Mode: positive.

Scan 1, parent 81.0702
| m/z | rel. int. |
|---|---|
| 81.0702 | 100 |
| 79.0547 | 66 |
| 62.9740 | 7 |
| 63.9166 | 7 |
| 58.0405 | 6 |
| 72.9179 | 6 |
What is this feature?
Ion formula C6H9+; adduct and structure open. This scan alone may not settle the call. Elutes at 6.3 min.

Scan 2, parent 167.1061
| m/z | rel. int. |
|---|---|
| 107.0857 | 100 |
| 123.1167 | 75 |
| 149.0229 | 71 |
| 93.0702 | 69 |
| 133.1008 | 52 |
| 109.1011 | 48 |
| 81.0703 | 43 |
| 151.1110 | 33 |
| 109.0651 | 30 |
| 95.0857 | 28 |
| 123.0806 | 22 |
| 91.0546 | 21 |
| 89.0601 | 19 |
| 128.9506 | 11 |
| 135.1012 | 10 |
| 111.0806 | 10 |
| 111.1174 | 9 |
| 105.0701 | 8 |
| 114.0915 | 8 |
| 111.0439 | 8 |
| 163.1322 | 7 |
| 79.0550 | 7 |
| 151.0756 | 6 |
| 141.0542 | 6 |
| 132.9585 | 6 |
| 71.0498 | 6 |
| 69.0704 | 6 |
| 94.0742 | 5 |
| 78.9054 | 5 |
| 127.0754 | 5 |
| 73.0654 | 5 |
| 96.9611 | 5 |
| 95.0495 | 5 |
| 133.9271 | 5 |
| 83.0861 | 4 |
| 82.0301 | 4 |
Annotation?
C10H15O2+; most likely C10H14O2 as [M+H]+. No structure assigned. (p = 0.74). Elutes at 6.4 min.
Peaks:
  m/z 69.0704 C5H9+ (loss of C5H6O2)
  m/z 71.0498 C4H7O+ (loss of C6H8O)
  m/z 73.0654 C4H9O+ (loss of C6H6O)
  m/z 79.0550 C6H7+ (loss of C4H8O2)
  m/z 81.0703 C6H9+ (loss of C4H6O2)
  m/z 83.0861 C6H11+ (loss of C4H4O2)
  m/z 91.0546 C7H7+ (loss of C3H8O2)
  m/z 93.0702 C7H9+ (loss of C3H6O2)
  m/z 95.0495 C6H7O+ (loss of C4H8O)
  m/z 95.0857 C7H11+ (loss of C3H4O2)
  m/z 105.0701 C8H9+ (loss of C2H6O2)
  m/z 107.0857 C8H11+ (loss of C2H4O2)
  m/z 109.0651 C7H9O+ (loss of C3H6O)
  m/z 109.1011 C8H13+ (loss of C2H2O2)
  m/z 111.0439 C6H7O2+ (loss of C4H8)
  m/z 111.0806 C7H11O+ (loss of C3H4O)
  m/z 111.1174 C8H15+ (loss of C2O2)
  m/z 123.0806 C8H11O+ (loss of C2H4O)
  m/z 123.1167 C9H15+ (loss of CO2)
  m/z 127.0754 C7H11O2+ (loss of C3H4)
  m/z 151.0756 C9H11O2+ (loss of CH4)
Structure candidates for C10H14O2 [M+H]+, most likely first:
  Nepetalactone, CC1=COC(=O)C2C(C)CCC12, p=0.07
  Wine lactone, CC1=CC2OC(=O)C(C)C2CC1, p=0.04
  not listed, p=0.89

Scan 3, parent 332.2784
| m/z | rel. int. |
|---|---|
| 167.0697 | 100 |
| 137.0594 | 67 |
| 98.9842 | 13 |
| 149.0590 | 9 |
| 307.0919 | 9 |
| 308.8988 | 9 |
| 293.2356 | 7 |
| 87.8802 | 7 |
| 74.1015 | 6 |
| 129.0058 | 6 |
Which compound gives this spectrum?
Formula candidates: C18H38NO4+, score 0.68. Elutes at 6.4 min.

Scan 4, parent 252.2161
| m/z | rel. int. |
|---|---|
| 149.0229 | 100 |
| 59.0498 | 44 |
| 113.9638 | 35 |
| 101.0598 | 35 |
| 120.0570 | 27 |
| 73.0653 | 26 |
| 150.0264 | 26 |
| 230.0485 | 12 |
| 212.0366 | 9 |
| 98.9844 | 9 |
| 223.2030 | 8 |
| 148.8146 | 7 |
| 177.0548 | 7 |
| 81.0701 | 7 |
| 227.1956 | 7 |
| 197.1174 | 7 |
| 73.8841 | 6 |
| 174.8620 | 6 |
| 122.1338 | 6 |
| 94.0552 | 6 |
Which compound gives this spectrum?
Unknown. Elutes at 6.4 min.

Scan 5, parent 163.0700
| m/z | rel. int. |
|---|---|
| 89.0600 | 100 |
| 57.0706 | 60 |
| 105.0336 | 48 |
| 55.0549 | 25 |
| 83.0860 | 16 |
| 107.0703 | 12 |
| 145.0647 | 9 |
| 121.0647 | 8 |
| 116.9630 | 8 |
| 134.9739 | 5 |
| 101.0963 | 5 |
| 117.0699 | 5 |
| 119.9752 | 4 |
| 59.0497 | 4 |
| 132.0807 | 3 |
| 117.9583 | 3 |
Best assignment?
Low-mass fragments fit 107.0703 C4H11O3+, 89.0600 C4H9O2+. Elutes at 6.4 min.

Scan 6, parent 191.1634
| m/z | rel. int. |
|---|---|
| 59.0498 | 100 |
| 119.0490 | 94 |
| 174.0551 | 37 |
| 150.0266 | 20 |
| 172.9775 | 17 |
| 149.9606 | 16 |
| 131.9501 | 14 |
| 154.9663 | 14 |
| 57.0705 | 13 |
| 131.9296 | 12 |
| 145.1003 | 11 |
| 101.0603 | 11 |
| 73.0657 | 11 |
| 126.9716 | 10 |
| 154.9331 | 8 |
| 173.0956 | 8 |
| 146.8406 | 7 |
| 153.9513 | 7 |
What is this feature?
C10H23O3+; most likely C10H22O3 as [M+H]+. No structure assigned. Much of the strong signal is not assigned to this ion. Elutes at 6.4 min.

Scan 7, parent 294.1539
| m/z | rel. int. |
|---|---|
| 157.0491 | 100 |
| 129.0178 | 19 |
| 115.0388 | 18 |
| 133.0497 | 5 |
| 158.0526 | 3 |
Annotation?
[M+NH4]+ of C12H20O7, probably Triethyl citrate, CCOC(=O)CC(O)(CC(=O)OCC)C(=O)OCC. Likely class: Carboxylic acids and derivatives. (p = 0.88). Elutes at 6.5 min.
Peaks:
  m/z 115.0388 C5H7O3+ (loss of C7H17NO4)
  m/z 129.0178 C5H5O4+ (loss of C7H19NO3)
  m/z 133.0497 C5H9O4+ (loss of C7H15NO3)
  m/z 157.0491 C7H9O4+ (loss of C5H15NO3)
Structure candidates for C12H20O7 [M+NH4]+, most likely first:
  Triethyl citrate, CCOC(=O)CC(O)(CC(=O)OCC)C(=O)OCC, p=0.88
  not listed, p=0.12

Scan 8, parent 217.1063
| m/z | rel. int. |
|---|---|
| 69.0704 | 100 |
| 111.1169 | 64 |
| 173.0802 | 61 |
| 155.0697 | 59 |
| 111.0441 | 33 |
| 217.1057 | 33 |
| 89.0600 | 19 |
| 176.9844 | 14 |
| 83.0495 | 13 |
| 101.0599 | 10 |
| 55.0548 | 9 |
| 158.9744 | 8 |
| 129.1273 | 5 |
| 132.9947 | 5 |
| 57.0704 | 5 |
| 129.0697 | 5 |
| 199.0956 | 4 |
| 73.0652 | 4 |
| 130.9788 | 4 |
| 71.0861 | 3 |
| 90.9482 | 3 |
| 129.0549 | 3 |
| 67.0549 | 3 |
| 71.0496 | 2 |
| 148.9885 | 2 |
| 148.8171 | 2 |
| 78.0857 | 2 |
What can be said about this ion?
C10H17O5+; most likely C10H16O5 as [M+H]+. No structure assigned. (p = 0.88). Elutes at 6.5 min.
Peaks:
  m/z 55.0548 C4H7+ (loss of C6H10O5)
  m/z 57.0704 C4H9+ (loss of C6H8O5)
  m/z 69.0704 C5H9+ (loss of C5H8O5)
  m/z 83.0495 C5H7O+ (loss of C5H10O4)
  m/z 89.0600 C4H9O2+ (loss of C6H8O3)
  m/z 101.0599 C5H9O2+ (loss of C5H8O3)
  m/z 111.0441 C6H7O2+ (loss of C4H10O3)
  m/z 111.1169 C8H15+ (loss of C2H2O5)
  m/z 129.1273 C8H17O+ (loss of C2O4)
  m/z 155.0697 C8H11O3+ (loss of C2H6O2)
  m/z 173.0802 C8H13O4+ (loss of C2H4O)
  m/z 199.0956 C10H15O4+ (loss of H2O)
  m/z 217.1057 C10H17O5+ precursor
Structure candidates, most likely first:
  Lactone G (AA-DEG), O=C1CCCCC(=O)OCCOCCO1 as [M+H]+, p=0.30
  bis(2-hydroxyethyl) hexanedioate, O=C(CCCCC(=O)OCCO)OCCO as [M+H-H2O]+, p=0.10
  6-[2-(2-hydroxyethoxy)ethoxy]-6-oxohexanoic acid, O=C(O)CCCCC(=O)OCCOCCO as [M+H-H2O]+, p=0.03
  not listed, p=0.57

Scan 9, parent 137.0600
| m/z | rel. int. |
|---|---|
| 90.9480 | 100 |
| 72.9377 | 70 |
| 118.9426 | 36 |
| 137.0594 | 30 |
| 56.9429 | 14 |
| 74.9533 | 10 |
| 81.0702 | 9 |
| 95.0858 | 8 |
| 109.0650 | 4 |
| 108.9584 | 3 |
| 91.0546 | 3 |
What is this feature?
Reads as inorganic or metal-containing ion. May be an in-source fragment. (p = 0.80). Elutes at 6.5 min.

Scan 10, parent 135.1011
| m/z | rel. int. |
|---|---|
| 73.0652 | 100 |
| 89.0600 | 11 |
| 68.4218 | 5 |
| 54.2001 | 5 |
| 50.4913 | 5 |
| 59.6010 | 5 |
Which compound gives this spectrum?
[M+H]+ of C6H14O3, probably 2-(2-Ethoxyethoxy)ethanol, CCOCCOCCO. Likely class: Organooxygen compounds. (p = 0.80). Elutes at 6.5 min.
Peaks:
  m/z 73.0652 C4H9O+ from *CCOCC
  m/z 89.0600 C4H9O2+ (loss of C2H6O)
Structure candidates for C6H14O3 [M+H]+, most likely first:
  2-(2-Ethoxyethoxy)ethanol, CCOCCOCCO, p=0.80
  not listed, p=0.20

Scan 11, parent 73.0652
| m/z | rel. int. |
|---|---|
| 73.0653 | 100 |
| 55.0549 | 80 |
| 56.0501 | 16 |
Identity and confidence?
C4H9O+; most likely C4H8O as [M+H]+. No structure assigned. (p = 0.95). Elutes at 6.5 min.
Peaks:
  m/z 55.0549 C4H7+ (loss of H2O)
  m/z 73.0653 C4H9O+ precursor
Structure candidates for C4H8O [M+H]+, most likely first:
  2-methylpropanal, CC(C)C=O, p=0.24
  Butanone, CCC(C)=O, p=0.16
  Butanal, CCCC=O, p=0.14
  not listed, p=0.46

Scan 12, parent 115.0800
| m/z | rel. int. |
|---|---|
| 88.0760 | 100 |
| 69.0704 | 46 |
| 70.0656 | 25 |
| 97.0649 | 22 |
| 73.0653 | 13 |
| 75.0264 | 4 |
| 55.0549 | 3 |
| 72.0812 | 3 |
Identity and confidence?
Unknown. Elutes at 6.5 min.

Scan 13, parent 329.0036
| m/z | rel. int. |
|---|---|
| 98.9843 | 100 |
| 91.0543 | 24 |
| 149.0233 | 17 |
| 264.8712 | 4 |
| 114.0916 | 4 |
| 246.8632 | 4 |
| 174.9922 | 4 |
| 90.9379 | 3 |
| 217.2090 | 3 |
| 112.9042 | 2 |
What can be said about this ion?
Reads as inorganic or metal-containing ion. This scan alone may not settle the call. (p = 0.78). Elutes at 6.5 min.

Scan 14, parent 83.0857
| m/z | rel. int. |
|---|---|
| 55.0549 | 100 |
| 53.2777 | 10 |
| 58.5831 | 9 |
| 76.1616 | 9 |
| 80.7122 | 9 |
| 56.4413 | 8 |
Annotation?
Ion formula C6H11+; adduct and structure open. This scan alone may not settle the call. (p = 0.98). Elutes at 6.5 min.
Peaks:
  m/z 55.0549 C4H7+ (loss of C2H4)
Structure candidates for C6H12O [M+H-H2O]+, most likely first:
  3-Hexen-1-ol, CCC=CCCO, p=0.33
  1-hexen-3-ol, C=CC(O)CCC, p=0.07
  Cyclohexanol, OC1CCCCC1, p=0.06
  not listed, p=0.54

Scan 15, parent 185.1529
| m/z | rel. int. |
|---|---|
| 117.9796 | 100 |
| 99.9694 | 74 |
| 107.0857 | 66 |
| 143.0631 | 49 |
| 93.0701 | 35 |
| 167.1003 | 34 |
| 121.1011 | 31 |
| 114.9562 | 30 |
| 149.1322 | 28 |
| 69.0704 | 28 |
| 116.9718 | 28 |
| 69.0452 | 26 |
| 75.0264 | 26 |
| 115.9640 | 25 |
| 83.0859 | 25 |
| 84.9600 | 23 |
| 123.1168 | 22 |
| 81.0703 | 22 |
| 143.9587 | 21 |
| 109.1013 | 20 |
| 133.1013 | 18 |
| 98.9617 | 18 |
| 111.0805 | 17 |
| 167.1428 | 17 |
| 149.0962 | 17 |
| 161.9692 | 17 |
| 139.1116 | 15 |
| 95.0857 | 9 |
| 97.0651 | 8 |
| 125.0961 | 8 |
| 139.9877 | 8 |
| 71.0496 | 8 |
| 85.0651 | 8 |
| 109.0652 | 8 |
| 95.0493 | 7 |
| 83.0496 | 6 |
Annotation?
C11H21O2+; most likely C11H20O2 as [M+H]+. No structure assigned. Much of the strong signal is not assigned to this ion. Elutes at 6.5 min.

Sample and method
Listed for the study as a whole: Bacteria, Fungi
Acquired on: Q Exactive Plus
Study design: Building material coupons (OSB, MDF, gypsum, mold-resistant gypsum) were naturally inoculated at three locations, then wetted or kept dry at high humidity and swabbed over 30 days. Metabolomics, amplicon sequencing and qPCR were used to follow microbial and metabolic succession.
Material: building material coupon swab
Setting: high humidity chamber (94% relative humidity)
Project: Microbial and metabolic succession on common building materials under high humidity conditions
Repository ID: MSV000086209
